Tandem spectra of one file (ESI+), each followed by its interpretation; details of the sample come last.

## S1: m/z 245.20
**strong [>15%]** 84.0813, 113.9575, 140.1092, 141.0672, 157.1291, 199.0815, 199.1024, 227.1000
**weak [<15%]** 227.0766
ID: Likely inorganic or metal-containing ion. This scan alone may not settle the call. (p = 0.78). Retention time: 3.9 min.

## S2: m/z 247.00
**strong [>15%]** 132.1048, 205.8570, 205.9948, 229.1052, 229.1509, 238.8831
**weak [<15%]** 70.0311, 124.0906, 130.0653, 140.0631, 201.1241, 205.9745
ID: Likely inorganic or metal-containing ion. This scan alone may not settle the call. (p = 0.78). Retention time: 3.9 min.

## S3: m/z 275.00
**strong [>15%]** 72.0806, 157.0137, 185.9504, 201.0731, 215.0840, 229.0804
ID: Likely inorganic or metal-containing ion. This scan alone may not settle the call. (p = 0.78). Retention time: 3.9 min.

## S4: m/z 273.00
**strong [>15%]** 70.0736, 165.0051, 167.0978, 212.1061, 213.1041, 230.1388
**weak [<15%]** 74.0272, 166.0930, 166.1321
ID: Likely inorganic or metal-containing ion. This scan alone may not settle the call. (p = 0.78). Retention time: 3.9 min.

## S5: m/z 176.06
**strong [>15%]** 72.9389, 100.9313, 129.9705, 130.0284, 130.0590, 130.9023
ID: Likely inorganic or metal-containing ion. This scan alone may not settle the call. (p = 0.78). Retention time: 3.9 min.

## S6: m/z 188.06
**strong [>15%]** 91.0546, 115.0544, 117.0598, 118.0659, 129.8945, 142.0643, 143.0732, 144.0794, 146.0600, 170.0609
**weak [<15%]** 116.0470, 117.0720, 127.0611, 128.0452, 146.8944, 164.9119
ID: Likely inorganic or metal-containing ion. This scan alone may not settle the call. (p = 0.78). Retention time: 3.9 min.

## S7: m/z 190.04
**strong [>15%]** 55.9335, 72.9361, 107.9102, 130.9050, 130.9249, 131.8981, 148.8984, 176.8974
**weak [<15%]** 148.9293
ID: Likely inorganic or metal-containing ion. (p = 0.80). Retention time: 3.9 min.

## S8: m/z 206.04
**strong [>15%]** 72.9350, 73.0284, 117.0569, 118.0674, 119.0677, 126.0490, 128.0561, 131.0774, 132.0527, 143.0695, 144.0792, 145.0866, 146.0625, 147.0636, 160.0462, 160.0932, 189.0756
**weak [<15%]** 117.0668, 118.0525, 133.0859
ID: Likely siloxane background ion. This scan alone may not settle the call. (p = 0.93). Retention time: 3.9 min.

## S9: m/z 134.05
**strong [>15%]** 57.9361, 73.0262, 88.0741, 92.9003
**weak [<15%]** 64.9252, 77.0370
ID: Likely inorganic or metal-containing ion. This scan alone may not settle the call. (p = 0.78). Retention time: 3.9 min.

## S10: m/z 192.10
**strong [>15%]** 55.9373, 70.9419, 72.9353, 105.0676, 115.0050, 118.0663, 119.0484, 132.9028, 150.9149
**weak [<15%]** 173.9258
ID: Likely inorganic or metal-containing ion. This scan alone may not settle the call. (p = 0.78). Retention time: 3.9 min.

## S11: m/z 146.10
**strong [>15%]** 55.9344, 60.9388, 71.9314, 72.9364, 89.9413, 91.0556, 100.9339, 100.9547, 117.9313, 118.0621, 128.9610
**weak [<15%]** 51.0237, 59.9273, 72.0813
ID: Likely inorganic or metal-containing ion. This scan alone may not settle the call. (p = 0.78). Retention time: 3.9 min.

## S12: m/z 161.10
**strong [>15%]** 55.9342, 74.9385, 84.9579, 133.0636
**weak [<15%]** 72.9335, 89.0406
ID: Likely inorganic or metal-containing ion. This scan alone may not settle the call. (p = 0.78). Retention time: 4.0 min.

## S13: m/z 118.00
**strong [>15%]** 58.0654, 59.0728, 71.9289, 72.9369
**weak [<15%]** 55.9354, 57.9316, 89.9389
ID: Likely inorganic or metal-containing ion. This scan alone may not settle the call. (p = 0.78). Retention time: 4.0 min.

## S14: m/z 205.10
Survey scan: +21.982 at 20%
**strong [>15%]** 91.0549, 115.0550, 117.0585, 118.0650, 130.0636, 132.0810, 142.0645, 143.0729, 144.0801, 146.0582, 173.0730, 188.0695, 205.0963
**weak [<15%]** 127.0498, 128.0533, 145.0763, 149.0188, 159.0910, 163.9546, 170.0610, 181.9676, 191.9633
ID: Not annotated. Retention time: 4.0 min.

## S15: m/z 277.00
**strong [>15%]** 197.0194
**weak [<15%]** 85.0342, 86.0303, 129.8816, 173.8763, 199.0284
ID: Likely inorganic or metal-containing ion. This scan alone may not settle the call. (p = 0.78). Retention time: 4.0 min.

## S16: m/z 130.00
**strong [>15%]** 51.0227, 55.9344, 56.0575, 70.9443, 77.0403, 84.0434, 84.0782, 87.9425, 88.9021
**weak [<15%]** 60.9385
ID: Likely inorganic or metal-containing ion. This scan alone may not settle the call. (p = 0.78). Retention time: 4.0 min.

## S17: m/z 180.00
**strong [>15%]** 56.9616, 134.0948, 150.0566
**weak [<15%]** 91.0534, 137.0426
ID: Likely inorganic or metal-containing ion. This scan alone may not settle the call. (p = 0.78). Retention time: 4.0 min.

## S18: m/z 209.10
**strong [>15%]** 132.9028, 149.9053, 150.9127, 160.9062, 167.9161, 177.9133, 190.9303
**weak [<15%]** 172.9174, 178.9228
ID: Likely inorganic or metal-containing ion. (p = 0.80). Retention time: 4.0 min.

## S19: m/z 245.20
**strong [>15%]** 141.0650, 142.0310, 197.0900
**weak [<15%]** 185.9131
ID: Likely inorganic or metal-containing ion. This scan alone may not settle the call. (p = 0.78). Retention time: 4.0 min.

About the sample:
Sample origin: Mus musculus
Mass spectrometer: ABI Sciex 5600 TripleTOF
Treatment: none (chow diet)
Genotype: Ahr knockout (Ahr-/-)
Material: serum
Sample: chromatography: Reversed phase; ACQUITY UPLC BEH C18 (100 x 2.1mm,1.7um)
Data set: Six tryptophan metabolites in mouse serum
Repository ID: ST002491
